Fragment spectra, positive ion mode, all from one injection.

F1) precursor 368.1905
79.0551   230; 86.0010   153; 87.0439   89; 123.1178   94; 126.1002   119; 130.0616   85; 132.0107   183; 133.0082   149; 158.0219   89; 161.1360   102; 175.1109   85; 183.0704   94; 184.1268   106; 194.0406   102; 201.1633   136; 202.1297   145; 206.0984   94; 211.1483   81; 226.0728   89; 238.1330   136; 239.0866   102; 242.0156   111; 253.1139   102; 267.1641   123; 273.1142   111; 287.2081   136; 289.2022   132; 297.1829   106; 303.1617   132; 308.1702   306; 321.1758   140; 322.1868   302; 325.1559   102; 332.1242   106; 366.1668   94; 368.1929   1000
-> Mass differences fit C2H4O2 to 308.1702. By mass alone: 87.0439 C4H7O2+, 79.0551 C6H7+. RT 196 s.

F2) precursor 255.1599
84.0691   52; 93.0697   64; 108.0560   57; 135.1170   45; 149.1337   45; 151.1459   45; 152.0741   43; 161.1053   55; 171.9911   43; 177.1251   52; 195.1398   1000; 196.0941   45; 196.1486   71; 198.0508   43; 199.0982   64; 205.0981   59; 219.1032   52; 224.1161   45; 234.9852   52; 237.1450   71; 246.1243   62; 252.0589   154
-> The ion is C14H23O4+. This scan alone may not settle the call. RT 205 s.

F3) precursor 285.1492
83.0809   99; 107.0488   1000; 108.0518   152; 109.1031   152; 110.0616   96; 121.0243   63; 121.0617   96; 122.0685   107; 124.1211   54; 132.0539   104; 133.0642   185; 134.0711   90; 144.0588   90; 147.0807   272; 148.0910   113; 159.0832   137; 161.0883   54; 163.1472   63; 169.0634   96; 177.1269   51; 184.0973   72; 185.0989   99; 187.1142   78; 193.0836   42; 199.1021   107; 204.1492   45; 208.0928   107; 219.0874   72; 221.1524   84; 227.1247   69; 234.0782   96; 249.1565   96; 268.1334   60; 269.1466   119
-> The ion is C18H21O3+. RT 170 s.
Assigned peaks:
107.0488 = C7H7O+ (loss of C11H14O2)
133.0642 = C9H9O+ (loss of C9H12O2)
147.0807 = C10H11O+ (loss of C8H10O2)
177.1269 = C12H17O+ (loss of C6H4O2)
Chance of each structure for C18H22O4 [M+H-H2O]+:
Enterodiol, OCC(Cc1cccc(O)c1)C(CO)Cc1cccc(O)c1: 0.28
not listed: 0.72

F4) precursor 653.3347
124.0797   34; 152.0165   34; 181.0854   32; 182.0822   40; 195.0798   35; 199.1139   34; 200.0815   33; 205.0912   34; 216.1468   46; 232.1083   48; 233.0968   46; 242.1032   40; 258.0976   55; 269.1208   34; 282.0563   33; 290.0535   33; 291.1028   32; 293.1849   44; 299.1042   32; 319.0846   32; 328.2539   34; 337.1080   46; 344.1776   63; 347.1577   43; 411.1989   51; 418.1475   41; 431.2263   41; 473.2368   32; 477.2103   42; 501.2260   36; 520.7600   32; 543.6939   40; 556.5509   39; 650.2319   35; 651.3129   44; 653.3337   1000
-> Ion formula probably C28H54NaO15+. This ion alone may not settle the call. RT 155 s.

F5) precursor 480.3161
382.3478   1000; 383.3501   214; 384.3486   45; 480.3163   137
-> Likely formula C27H45NO4S ([M+H]+, ion C27H46NO4S+). This scan alone may not settle the call. RT 182 s.
Assigned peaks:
382.3478 = C27H44N+ (loss of H2O4S)
480.3163 = C27H46NO4S+ precursor

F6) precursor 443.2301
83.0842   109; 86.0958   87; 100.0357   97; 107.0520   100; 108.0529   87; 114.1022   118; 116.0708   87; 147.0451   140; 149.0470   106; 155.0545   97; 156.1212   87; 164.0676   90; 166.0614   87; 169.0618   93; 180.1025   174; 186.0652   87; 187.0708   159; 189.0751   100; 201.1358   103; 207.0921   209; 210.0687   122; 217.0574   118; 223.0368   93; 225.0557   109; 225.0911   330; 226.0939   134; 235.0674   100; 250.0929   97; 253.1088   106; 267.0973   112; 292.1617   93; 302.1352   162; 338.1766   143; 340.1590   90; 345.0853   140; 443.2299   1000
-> By mass alone: 116.0708 C5H10NO2+, 86.0958 C5H12N+. Commonly read as 86.0958 (leucine or isoleucine immonium), though other structures fit. RT 149 s.

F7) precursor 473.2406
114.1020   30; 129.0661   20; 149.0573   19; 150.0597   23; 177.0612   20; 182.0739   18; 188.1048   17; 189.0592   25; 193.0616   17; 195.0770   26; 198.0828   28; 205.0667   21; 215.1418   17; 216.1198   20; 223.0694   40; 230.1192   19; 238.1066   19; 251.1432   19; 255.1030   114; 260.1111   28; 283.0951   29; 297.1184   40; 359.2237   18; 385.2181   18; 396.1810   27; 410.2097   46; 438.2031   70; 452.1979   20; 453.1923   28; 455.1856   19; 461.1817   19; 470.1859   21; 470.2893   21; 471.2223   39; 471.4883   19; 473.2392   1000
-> Mass differences fit H2O + NH3 to 438.2031. By mass alone: 114.1020 C5H12N3+. RT 151 s.

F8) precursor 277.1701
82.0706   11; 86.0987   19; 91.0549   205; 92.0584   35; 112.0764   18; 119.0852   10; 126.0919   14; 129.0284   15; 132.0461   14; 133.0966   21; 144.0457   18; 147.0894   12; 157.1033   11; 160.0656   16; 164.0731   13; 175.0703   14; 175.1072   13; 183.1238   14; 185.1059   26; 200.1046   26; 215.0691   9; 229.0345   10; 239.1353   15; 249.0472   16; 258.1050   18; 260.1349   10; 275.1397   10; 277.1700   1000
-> Ion formula probably C19H21N2+. RT 180 s.
Assigned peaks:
91.0549 = C7H7+ (loss of C12H14N2)
119.0852 = C9H11+ (loss of C10H10N2)
185.1059 = C12H13N2+ (loss of C7H8)
277.1700 = C19H21N2+ precursor

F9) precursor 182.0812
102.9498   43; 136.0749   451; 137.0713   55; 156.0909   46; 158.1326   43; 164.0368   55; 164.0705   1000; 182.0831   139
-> Likely formula C9H11NO3 ([M+H]+, ion C9H12NO3+). This scan alone may not settle the call. RT 158 s.
Assigned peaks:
136.0749 = C8H10NO+ (loss of CH2O2)
164.0705 = C9H10NO2+ (loss of H2O)
182.0831 = C9H12NO3+ precursor

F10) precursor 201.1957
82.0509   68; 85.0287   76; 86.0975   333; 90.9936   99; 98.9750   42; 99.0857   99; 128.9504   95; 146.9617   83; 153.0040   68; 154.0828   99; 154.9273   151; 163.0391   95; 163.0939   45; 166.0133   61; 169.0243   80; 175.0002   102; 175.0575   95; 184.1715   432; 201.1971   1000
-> Ion formula probably C11H25N2O+. This scan alone may not settle the call. RT 140 s.

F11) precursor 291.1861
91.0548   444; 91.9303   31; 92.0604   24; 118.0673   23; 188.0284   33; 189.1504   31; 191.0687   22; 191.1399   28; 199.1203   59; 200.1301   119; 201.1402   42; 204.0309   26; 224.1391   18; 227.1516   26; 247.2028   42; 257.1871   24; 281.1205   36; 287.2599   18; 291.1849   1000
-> Ranked ion formulas (unconfirmed): C20H23N2+, score 0.78. The first would be C20H22N2 as [M+H]+. By mass alone: 91.0548 C7H7+. Commonly read as 91.0548 (benzyl or tropylium), though other structures fit. RT 183 s.

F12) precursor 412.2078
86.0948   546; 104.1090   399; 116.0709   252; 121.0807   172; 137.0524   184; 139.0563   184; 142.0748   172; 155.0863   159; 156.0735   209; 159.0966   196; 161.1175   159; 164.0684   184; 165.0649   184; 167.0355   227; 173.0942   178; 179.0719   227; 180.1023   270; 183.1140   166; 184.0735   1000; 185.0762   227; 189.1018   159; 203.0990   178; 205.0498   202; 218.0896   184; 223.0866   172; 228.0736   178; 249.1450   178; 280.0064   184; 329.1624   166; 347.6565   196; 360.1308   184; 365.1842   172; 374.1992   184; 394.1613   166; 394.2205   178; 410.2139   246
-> By mass alone: 161.1175 C8H17O3+, 155.0863 C12H11+, 116.0709 C5H10NO2+. RT 150 s.

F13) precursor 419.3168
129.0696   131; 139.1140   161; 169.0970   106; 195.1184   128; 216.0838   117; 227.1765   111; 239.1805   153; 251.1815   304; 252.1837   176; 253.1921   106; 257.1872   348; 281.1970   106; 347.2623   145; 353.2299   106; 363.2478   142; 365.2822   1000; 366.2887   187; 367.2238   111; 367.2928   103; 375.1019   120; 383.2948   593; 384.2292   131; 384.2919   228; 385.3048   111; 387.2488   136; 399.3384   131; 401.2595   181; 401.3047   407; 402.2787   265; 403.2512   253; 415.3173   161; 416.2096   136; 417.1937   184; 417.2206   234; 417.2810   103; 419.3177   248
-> Ion formula probably C26H43O4+. Much of the strong signal is not assigned to this ion. RT 192 s.

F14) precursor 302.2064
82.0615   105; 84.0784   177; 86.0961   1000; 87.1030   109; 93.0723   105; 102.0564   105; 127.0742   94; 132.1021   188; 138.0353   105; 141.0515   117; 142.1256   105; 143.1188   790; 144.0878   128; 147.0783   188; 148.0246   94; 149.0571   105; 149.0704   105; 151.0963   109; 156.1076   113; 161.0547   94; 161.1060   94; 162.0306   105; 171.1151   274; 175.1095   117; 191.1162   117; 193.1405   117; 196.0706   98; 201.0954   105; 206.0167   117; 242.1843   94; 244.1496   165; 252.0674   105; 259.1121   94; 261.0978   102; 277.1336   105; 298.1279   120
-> Likely formula C14H27N3O4 ([M+H]+, ion C14H28N3O4+). This scan alone may not settle the call. RT 148 s.
Assigned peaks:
86.0961 = C5H12N+
132.1021 = C6H14NO2+ (loss of C8H14N2O2)
143.1188 = C7H15N2O+ (loss of C7H13NO3)
147.0783 = C8H9N3+•
149.0704 = C8H9N2O+ (loss of C6H19NO3)
151.0963 = C6H15O4+ (loss of C8H13N3)
161.0547 = C5H9N2O4+ (loss of C9H19N)
161.1060 = C10H13N2+ (loss of C4H15NO4)
Chance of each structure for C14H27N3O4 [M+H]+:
Gly-Leu-Ile, CCC(C)C(NC(=O)C(CC(C)C)NC(=O)CN)C(=O)O: 0.06
Gly-Leu-Leu, CC(C)CC(NC(=O)C(CC(C)C)NC(=O)CN)C(=O)O: 0.04
CC(C)CC(N)C(=O)NCC(=O)NC(CC(C)C)C(=O)O: 0.04
Gly-Ile-Leu, CCC(C)C(NC(=O)CN)C(=O)NC(CC(C)C)C(=O)O: 0.03
Gly-Ile-Ile, CCC(C)C(NC(=O)C(NC(=O)CN)C(C)CC)C(=O)O: 0.03
not listed: 0.80

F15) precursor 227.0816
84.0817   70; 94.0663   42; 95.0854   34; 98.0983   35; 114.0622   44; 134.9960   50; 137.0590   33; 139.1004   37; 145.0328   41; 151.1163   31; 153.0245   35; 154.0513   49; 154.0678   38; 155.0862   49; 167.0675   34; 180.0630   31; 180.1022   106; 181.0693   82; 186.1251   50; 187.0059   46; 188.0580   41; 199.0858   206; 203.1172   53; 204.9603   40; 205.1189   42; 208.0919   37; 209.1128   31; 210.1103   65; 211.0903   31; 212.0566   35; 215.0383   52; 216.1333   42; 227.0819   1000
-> Ion formula probably C13H11N2O2+. RT 145 s.
